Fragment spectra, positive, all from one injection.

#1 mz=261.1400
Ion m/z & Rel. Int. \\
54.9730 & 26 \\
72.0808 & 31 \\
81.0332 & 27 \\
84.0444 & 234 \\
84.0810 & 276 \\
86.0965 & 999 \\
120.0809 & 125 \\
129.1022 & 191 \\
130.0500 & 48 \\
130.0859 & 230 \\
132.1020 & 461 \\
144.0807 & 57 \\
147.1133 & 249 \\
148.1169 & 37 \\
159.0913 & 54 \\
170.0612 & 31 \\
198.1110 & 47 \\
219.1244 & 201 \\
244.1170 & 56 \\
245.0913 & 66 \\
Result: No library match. No confident formula. Small ions: 159.0913 C10H11N2+, 147.1133 C6H15N2O2+, 144.0807 C10H10N+, 132.1020 C6H14NO2+, 86.0965 C5H12N+, 84.0810 C5H10N+. Retention 66 s.

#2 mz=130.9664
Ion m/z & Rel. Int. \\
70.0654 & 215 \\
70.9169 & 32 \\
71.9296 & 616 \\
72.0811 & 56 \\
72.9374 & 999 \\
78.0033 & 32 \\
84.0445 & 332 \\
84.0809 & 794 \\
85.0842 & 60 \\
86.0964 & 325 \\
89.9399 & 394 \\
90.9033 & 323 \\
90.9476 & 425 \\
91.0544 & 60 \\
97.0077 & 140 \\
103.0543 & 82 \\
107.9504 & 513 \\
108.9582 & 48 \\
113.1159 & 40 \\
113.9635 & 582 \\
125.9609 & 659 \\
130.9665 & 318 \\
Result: Likely inorganic or metal-containing ion. Retention 71 s.

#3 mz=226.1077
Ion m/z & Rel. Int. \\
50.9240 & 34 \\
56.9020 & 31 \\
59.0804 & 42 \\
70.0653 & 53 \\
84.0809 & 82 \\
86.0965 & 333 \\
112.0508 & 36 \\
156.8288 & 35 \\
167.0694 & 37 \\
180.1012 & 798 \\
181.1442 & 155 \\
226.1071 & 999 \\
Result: Composition C11H16NO4+; not identified further. A better scan would help confirm this. Retention 70 s.
Peak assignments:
- 226.1071 C11H16NO4+ (precursor)
- 180.1012 C10H14NO2+ (CH2O2 lost)
- 167.0694 C9H11O3+ (C2H5NO lost)
- 86.0965 C5H12N+ (C6H4O4 lost)
- 84.0809 C5H10N+ (C6H6O4 lost)
- 70.0653 C4H8N+ (C7H8O4 lost)

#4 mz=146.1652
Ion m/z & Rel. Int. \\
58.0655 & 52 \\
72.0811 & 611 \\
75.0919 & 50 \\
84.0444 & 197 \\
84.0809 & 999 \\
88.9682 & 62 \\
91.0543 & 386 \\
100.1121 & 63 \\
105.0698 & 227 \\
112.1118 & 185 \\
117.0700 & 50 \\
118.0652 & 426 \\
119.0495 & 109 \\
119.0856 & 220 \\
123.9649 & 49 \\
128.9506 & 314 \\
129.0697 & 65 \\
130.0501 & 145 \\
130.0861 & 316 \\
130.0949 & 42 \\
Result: Likely spermidine, NCCCCNCCCN (C7H19N3, [M+H]+). Much of the strong signal is not assigned to this ion. Retention 80 s.

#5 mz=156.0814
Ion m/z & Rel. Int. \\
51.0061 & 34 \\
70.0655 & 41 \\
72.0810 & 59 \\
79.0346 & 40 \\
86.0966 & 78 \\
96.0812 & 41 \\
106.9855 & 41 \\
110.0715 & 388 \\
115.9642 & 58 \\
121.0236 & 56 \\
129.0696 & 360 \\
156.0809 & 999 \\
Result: Best ion formula, uncertain: C11H10N+. Retention 88 s.

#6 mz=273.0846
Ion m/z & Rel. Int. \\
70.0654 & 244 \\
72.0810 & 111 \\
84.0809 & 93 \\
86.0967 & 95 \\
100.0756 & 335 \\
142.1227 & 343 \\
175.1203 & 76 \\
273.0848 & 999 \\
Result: Best ion formula, uncertain: C12H14N2NaO4+. Another ion of the same compound would help confirm this. Retention 79 s.
Peak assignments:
- 273.0848 C12H14N2NaO4+ (precursor)
- 100.0756 C5H10NO+ (C7H4NNaO3 lost)
- 84.0809 C5H10N+ (C7H4NNaO4 lost)
- 72.0810 C4H10N+
- 70.0654 C4H8N+

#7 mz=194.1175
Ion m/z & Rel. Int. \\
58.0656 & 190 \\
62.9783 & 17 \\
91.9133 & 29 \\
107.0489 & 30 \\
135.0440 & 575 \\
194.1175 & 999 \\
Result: Tentatively (4-carboxyphenyl)methyl-trimethylazanium, C[N+](C)(C)Cc1ccc(C(=O)O)cc1 (C11H16NO2, [M]+). Retention 73 s.
Chance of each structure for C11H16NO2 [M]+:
- (4-carboxyphenyl)methyl-trimethylazanium, C[N+](C)(C)Cc1ccc(C(=O)O)cc1 58%
- (3-carboxyphenyl)methyl-trimethylazanium, C[N+](C)(C)Cc1cccc(C(=O)O)c1 6%
- other 36%
Peak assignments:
- 194.1175 C11H16NO2+ (precursor)
- 135.0440 C8H7O2+ (C3H9N lost)
- 107.0489 C7H7O+ (C4H9NO lost)
- 58.0656 C3H8N+ (C8H8O2 lost)

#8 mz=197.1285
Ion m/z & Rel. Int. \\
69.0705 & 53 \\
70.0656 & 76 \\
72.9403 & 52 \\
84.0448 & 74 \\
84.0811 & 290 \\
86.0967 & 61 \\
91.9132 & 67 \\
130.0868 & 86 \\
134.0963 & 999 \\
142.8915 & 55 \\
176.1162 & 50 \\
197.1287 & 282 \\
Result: Tentatively alpha-Amino-1H-pyrrole-1-hexanoic acid, NC(CCCCn1cccc1)C(=O)O (C10H16N2O2, [M+H]+). Likely class: Carboxylic acids and derivatives. Retention 84 s.
Chance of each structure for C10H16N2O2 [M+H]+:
- alpha-Amino-1H-pyrrole-1-hexanoic acid, NC(CCCCn1cccc1)C(=O)O 70%
- other 30%
Peak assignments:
- 197.1287 C10H17N2O2+ (precursor)
- 134.0963 C9H12N+ (CH5NO2 lost)
- 130.0868 C6H12NO2+ (C4H5N lost)
- 86.0967 C5H12N+ (C5H5NO2 lost)
- 84.0811 C5H10N+ (C5H7NO2 lost)
- 84.0448 C4H6NO+ (C6H11NO lost)
- 70.0656 C4H8N+ (C6H9NO2 lost)
- 69.0705 C5H9+ (C5H8N2O2 lost)

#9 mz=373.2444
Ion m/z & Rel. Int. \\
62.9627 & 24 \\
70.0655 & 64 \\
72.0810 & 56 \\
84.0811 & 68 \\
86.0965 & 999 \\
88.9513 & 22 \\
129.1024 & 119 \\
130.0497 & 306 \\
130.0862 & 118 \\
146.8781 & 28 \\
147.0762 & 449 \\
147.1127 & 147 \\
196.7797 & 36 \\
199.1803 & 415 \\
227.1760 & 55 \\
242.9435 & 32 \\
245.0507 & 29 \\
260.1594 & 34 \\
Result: Tentatively Ile-Ile-Gln, CCC(C)C(N)C(=O)NC(C(=O)NC(CCC(N)=O)C(=O)O)C(C)CC or a related isomer (C17H32N4O5, [M+H]+). Retention 67 s.
Chance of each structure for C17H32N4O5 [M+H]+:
- Ile-Ile-Gln, CCC(C)C(N)C(=O)NC(C(=O)NC(CCC(N)=O)C(=O)O)C(C)CC 12%
- Ile-Leu-Gln, CCC(C)C(N)C(=O)NC(CC(C)C)C(=O)NC(CCC(N)=O)C(=O)O 4%
- Leu-Leu-Gln, CC(C)CC(N)C(=O)NC(CC(C)C)C(=O)NC(CCC(N)=O)C(=O)O 3%
- other 81%
Peak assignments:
- 227.1760 C12H23N2O2+ (C5H10N2O3 lost)
- 199.1803 C11H23N2O+ (C6H10N2O4 lost)
- 147.1127 C6H15N2O2+
- 147.0762 C5H11N2O3+
- 130.0862 C6H12NO2+
- 130.0497 C5H8NO3+
- 129.1024 C6H13N2O+
- 86.0965 C5H12N+
- 84.0811 C5H10N+
- 72.0810 C4H10N+
- 70.0655 C4H8N+

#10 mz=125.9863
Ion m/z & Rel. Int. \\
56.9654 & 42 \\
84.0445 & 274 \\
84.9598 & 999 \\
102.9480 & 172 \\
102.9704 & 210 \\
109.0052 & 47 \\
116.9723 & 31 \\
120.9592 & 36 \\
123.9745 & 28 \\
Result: Likely calcium adduct ion: CaC3H4NO2+. Retention 76 s.

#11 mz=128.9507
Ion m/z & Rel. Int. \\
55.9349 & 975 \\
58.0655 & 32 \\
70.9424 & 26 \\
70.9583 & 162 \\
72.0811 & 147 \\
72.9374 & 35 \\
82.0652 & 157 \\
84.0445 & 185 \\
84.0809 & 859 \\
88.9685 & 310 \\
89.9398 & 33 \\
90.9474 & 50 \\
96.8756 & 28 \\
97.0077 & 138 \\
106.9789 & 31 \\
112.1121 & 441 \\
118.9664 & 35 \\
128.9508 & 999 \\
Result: Likely inorganic or metal-containing ion. Retention 89 s.

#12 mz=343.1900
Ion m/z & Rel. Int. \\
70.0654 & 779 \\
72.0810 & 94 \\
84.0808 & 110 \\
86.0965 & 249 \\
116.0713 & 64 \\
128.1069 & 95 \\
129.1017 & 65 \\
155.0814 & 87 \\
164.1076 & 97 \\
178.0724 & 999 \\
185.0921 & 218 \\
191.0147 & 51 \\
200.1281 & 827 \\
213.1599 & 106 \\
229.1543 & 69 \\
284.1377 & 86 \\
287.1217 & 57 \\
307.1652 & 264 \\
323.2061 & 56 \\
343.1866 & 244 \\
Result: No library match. No confident formula. Small ions: 164.1076 C10H14NO+, 155.0814 C7H11N2O2+, 128.1069 C7H14NO+, 86.0965 C5H12N+, 84.0808 C5H10N+, 72.0810 C4H10N+, 70.0654 C4H8N+. Retention 88 s.

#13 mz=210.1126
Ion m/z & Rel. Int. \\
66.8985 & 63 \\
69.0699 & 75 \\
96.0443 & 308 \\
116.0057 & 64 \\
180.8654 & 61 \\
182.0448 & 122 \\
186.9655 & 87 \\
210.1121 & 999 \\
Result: Best ion formula, uncertain: C11H16NO3+. A better scan would help confirm this. Retention 85 s.

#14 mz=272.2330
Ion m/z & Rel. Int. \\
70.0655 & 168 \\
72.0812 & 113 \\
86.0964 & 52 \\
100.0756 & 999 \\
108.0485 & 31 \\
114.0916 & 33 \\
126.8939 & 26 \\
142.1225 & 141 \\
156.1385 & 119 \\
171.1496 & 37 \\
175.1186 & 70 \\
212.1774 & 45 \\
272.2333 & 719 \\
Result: Ion C14H30N3O2+, likely [M+H]+ of C14H29N3O2; structure open. Retention 71 s.
Chance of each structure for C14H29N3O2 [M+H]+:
- CCCCC(=O)NCCCCNCCCNC(C)=O (in silico) 16%
- CCCCC(=O)NCCCNCCCCNC(C)=O (in silico) 5%
- other 79%
Peak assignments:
- 272.2333 C14H30N3O2+ (precursor)
- 156.1385 C9H18NO+ (C5H12N2O lost)
- 142.1225 C8H16NO+ (C6H14N2O lost)
- 100.0756 C5H10NO+ (C9H20N2O lost)
- 86.0964 C5H12N+ (C9H18N2O2 lost)
- 72.0812 C4H10N+
- 70.0655 C4H8N+

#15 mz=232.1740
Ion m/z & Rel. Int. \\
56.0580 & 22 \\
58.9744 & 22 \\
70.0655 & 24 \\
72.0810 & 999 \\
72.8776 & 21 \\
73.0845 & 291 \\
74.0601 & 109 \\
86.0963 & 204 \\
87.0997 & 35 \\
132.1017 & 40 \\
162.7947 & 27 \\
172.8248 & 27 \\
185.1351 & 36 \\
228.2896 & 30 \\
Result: Tentatively H-Ile-Val-OH, CCC(C)C(N)C(=O)NC(C(=O)O)C(C)C or a related isomer (C11H22N2O3, [M+H]+). What was isolated is the M+1 isotope of that ion. Retention 70 s.

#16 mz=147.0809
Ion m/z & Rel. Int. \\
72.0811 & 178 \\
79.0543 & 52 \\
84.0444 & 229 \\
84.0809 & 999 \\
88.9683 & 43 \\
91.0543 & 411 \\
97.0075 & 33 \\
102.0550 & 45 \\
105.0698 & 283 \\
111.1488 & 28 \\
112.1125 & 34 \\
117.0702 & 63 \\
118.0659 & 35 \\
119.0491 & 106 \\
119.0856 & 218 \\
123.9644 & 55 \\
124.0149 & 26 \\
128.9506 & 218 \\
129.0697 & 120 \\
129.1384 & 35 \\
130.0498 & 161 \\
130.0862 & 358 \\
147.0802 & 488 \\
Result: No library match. No confident formula. Mass differences fit H2O to 129.0697, CO to 119.0856, C2H4 to 119.0491, C2H2O to 105.0698. Small ions: 129.0697 C10H9+, 119.0856 C9H11+, 117.0702 C9H9+, 105.0698 C8H9+, 91.0543 C7H7+, 84.0809 C5H10N+, 79.0543 C6H7+, 72.0811 C4H10N+. Retention 81 s.

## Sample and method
Species: Mus musculus
Acquired on: Q Exactive
Sample metadata: social defeat: SHC; strain: C57BL/6N; material: feces; time: day 48; latitude and longitude as deposited: 40.10 N, 107.25 W; treatment: heat-killed Mycobacterium vaccae immunization (vs vehicle); method: C18 reverse phase, positive mode, Q Exactive; setting: normal light:dark cycle
Data set: ONR Primary - Stool
Accession: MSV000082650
